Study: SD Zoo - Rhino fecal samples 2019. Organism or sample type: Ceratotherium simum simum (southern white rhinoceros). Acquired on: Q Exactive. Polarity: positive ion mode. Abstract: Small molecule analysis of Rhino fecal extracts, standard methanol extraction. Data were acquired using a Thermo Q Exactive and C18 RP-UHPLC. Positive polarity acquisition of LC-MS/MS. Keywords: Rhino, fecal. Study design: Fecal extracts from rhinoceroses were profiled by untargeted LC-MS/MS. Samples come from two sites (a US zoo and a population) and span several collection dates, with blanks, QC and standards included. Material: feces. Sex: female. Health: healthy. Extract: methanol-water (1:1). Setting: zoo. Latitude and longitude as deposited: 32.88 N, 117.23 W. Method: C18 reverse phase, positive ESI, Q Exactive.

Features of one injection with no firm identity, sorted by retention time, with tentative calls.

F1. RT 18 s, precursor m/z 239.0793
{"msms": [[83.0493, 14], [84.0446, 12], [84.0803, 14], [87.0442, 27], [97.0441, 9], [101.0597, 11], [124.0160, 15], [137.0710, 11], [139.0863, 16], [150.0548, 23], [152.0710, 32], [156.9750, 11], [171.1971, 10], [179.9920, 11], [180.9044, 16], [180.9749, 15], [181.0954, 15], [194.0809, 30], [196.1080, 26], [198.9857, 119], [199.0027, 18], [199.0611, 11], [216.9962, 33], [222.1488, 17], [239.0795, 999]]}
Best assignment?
Composition C9H16KN2O3+; not identified further. Another ion of the same compound would help confirm this.

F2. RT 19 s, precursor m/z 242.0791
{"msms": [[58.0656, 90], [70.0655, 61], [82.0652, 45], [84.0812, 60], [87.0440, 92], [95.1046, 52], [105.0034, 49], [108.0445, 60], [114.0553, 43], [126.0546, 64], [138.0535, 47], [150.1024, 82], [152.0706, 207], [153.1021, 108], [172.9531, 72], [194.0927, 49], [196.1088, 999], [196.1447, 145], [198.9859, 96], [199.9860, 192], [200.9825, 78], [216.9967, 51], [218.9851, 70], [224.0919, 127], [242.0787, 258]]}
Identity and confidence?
Composition C9H17KNO4+; not identified further. Another ion of the same compound would help confirm this.

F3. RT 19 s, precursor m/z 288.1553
{"msms": [[58.0657, 361, "C3H8N+"], [60.0448, 43, "C2H6NO+"], [70.0654, 31], [81.0336, 26], [84.0447, 52, "C4H6NO+"], [84.0812, 25], [95.0493, 33, "C6H7O+ loss of C6H15N3O4"], [122.0599, 32, "C7H8NO+ loss of C5H14N2O4"], [123.0441, 56, "C7H7O2+ loss of C5H15N3O3"], [126.0924, 27], [140.0706, 72, "C7H10NO2+ loss of C5H12N2O3"], [168.1020, 48, "C9H14NO2+ loss of C3H8N2O3"], [182.0813, 798, "C9H12NO3+ loss of C3H10N2O2"], [227.1392, 333, "C11H19N2O3+ loss of CH3NO2"], [229.1188, 38, "C10H17N2O4+ loss of C2H5NO"], [243.0978, 246, "C10H15N2O5+ loss of C2H7N"], [270.1360, 28], [288.1557, 999, "C12H22N3O5+ precursor"]]}
Which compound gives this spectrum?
Ion formula probably C12H22N3O5+. (p = 0.65)
